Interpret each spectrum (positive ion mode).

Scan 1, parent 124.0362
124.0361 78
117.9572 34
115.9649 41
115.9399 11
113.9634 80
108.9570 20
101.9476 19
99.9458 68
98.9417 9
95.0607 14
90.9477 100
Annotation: Reads as inorganic or metal-containing ion. A better scan would help confirm this. Elutes at 420 s.

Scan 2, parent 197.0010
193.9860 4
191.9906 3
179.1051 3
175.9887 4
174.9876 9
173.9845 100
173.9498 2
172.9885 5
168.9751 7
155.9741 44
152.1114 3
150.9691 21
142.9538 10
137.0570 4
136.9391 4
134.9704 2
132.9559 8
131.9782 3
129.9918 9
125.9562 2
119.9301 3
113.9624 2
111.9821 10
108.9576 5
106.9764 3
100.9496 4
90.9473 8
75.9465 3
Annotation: Reads as inorganic or metal-containing ion. Elutes at 406 s.

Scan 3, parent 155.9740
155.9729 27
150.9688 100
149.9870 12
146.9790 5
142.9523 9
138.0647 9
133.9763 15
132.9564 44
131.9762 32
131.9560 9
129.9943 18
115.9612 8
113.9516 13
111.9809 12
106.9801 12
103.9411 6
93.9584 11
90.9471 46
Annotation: Reads as inorganic or metal-containing ion. Elutes at 399 s.

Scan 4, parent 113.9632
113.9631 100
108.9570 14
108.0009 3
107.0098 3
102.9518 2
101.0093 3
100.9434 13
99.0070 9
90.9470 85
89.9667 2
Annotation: Reads as inorganic or metal-containing ion. Elutes at 396 s.

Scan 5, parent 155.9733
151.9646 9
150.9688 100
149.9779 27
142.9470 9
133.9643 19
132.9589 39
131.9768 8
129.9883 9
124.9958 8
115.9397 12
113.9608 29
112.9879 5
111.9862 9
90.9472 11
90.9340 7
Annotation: Reads as inorganic or metal-containing ion. A better scan would help confirm this. Elutes at 368 s.

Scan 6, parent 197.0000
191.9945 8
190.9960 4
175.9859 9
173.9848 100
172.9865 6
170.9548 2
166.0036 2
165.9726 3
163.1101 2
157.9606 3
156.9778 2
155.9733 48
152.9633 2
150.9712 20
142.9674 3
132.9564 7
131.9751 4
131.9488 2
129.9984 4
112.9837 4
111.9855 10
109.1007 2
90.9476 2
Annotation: Reads as inorganic or metal-containing ion. Elutes at 374 s.

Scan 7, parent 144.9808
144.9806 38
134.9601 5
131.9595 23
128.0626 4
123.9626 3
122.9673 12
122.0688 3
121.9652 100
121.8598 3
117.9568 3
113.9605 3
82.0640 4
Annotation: Reads as inorganic or metal-containing ion. Elutes at 411 s.

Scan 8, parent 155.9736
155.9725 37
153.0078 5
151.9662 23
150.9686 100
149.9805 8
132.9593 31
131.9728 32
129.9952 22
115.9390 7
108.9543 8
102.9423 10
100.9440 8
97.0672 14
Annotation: Reads as inorganic or metal-containing ion. Elutes at 399 s.

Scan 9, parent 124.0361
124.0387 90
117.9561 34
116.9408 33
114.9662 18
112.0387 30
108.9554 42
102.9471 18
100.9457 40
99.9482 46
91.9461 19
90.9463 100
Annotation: Reads as inorganic or metal-containing ion. A better scan would help confirm this. Elutes at 422 s.

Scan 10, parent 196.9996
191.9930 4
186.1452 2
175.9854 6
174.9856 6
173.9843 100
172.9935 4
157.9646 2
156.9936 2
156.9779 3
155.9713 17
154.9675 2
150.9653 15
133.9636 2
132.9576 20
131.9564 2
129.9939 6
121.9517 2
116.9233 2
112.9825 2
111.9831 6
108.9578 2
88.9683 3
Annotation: Reads as inorganic or metal-containing ion. Elutes at 373 s.

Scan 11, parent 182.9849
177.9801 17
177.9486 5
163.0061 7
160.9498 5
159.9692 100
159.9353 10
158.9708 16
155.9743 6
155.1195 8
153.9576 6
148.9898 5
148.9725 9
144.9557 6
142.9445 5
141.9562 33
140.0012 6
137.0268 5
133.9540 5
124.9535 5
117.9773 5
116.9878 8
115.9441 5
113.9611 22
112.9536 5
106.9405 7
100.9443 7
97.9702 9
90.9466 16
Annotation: Reads as inorganic or metal-containing ion. A better scan would help confirm this. Elutes at 365 s.

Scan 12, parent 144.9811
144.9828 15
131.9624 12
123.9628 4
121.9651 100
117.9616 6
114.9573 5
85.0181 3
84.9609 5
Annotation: Reads as inorganic or metal-containing ion. Elutes at 378 s.

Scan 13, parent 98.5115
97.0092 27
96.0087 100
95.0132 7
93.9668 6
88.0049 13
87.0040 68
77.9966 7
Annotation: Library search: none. No formula scored well. Elutes at 422 s.

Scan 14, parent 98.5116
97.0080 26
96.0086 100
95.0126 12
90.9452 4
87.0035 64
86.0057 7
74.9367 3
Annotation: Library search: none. No formula scored well. Elutes at 379 s.

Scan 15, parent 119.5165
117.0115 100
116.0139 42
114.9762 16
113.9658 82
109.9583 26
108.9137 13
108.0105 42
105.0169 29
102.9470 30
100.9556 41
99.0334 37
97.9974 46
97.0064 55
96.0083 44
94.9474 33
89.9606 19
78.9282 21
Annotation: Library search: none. No formula scored well. Elutes at 383 s.

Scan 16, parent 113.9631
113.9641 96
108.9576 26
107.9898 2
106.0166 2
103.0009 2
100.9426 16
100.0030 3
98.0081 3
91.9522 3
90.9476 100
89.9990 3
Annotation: Reads as inorganic or metal-containing ion. Elutes at 394 s.

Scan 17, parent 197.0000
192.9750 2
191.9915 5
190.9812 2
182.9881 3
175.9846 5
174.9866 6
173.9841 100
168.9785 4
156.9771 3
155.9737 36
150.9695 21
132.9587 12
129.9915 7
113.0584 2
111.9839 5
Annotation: Reads as inorganic or metal-containing ion. Elutes at 373 s.

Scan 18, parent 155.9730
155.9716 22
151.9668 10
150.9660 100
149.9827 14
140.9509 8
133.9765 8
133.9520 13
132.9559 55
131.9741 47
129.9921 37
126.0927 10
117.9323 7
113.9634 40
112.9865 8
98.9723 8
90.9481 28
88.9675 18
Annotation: Reads as inorganic or metal-containing ion. Elutes at 367 s.

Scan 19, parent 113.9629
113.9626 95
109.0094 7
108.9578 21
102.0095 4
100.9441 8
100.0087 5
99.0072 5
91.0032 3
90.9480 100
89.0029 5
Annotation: Reads as inorganic or metal-containing ion. Elutes at 394 s.

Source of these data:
MS platform: maXis
Method: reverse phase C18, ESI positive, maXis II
Run type: blank
Project: twin study
